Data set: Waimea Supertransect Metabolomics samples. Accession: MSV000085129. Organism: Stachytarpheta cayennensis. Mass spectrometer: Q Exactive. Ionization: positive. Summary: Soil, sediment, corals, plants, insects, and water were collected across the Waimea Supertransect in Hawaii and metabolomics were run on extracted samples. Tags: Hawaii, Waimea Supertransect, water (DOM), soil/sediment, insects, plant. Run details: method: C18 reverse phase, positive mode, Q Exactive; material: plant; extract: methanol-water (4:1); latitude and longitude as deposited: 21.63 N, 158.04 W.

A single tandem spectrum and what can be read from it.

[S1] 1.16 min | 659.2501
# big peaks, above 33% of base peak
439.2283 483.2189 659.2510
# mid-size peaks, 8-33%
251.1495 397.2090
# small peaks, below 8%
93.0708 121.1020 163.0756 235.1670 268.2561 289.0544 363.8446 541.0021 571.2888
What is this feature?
Best ion formula, uncertain: C28H44NaO16+. This ion alone may not settle the call.
